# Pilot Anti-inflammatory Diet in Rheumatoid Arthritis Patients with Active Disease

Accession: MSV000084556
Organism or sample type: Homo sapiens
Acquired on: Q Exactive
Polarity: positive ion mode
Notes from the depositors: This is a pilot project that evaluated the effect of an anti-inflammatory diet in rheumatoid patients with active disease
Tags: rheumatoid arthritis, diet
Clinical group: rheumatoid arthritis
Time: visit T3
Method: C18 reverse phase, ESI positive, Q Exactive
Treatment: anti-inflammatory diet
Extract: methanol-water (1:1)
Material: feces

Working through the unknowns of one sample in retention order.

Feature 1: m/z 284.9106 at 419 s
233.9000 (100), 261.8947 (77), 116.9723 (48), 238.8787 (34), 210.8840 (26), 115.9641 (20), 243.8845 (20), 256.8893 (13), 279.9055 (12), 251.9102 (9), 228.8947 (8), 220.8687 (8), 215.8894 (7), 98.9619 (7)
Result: Likely inorganic or metal-containing ion.

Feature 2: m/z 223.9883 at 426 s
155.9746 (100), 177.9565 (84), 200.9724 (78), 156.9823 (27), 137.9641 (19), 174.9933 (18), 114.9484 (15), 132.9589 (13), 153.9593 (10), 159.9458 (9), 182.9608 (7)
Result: Likely inorganic or metal-containing ion.

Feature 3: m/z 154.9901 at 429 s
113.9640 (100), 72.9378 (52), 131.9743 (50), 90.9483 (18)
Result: Likely inorganic or metal-containing ion.

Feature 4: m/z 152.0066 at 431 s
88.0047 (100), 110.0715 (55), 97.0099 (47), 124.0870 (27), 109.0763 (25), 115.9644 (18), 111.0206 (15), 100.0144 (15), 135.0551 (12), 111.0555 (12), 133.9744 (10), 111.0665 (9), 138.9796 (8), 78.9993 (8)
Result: Tentative composition C3H3N3NaO3+. Another ion of the same compound would help confirm this. Some main peaks are unassigned, so the spectrum may be mixed.

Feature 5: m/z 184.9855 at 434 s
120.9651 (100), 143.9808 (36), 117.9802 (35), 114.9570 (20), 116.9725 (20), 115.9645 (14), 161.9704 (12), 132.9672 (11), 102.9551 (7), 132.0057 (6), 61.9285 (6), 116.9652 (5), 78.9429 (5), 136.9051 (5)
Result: Likely inorganic or metal-containing ion. This scan alone may not settle the call.

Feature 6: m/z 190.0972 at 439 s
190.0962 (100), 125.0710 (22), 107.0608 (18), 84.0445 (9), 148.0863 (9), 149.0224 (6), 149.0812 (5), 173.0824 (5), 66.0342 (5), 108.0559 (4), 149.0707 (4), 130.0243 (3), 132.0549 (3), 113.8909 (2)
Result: Formula candidates: C10H12N3O+ 0.80. Top candidate: [M+H]+ of C10H11N3O. Under C10H12N3O+: assigned ions: 149.0707 C8H9N2O+, 148.0863 C8H10N3+, 132.0549 C7H6N3+, 125.0710 C6H9N2O+, 108.0559 C5H6N3+, 107.0608 C6H7N2+, 84.0445 C4H6NO+, 66.0342 C4H4N+. Losses from the precursor: C2H2O to 148.0863.

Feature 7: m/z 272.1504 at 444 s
272.1503 (100, C14H18N5O+ precursor), 230.1399 (55, C12H16N5+ (C2H2O lost)), 231.1241 (21, C12H15N4O+ (C2H3N lost)), 148.0861 (9), 190.0952 (8)
Result: Tentative composition C14H18N5O+. This scan alone may not settle the call.

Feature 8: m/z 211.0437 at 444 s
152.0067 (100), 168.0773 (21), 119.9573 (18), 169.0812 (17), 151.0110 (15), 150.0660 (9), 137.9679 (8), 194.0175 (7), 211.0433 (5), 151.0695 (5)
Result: Formula candidates: C6H16BrN2O+ 0.11.
